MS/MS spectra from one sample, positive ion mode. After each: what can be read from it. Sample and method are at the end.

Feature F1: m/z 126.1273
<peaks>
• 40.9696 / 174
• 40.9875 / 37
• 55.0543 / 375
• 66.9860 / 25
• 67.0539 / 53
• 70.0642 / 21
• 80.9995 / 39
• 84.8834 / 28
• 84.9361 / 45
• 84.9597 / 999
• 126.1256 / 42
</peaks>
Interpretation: Best ion formula, uncertain: C8H16N+. Some main peaks are unassigned, so the spectrum may be mixed. Retention time: 3.5 min.

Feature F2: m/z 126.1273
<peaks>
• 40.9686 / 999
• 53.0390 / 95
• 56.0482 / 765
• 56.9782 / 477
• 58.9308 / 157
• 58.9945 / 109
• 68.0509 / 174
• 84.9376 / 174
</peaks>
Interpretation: Best ion formula, uncertain: C8H16N+. A better scan would help confirm this. Some main peaks are unassigned, so the spectrum may be mixed. Retention time: 3.5 min.

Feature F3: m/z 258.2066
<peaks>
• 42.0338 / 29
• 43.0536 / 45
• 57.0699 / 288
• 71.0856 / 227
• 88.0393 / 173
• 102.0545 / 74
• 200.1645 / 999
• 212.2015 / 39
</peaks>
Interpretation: C14H28NO3+; most likely C14H27NO3 as [M+H]+. No structure assigned. Retention time: 3.5 min.
Peak assignments: m/z 43.0536 C3H7+ | m/z 57.0699 C4H9+ | m/z 71.0856 C5H11+ | m/z 88.0393 C3H6NO2+ | m/z 102.0545 C4H8NO2+ | m/z 200.1645 C11H22NO2+ (C3H6O lost)

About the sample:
Organism or sample type: Phaeobacter piscinae
MS platform: 6540 Q-TOF LC/MS
Time: 72 h
Genome: PRJNA266107
Genotype: tdaB deletion mutant
Strain: S26
Study: Phaeobacter and mutant time series 17 and 72 hours
Keywords: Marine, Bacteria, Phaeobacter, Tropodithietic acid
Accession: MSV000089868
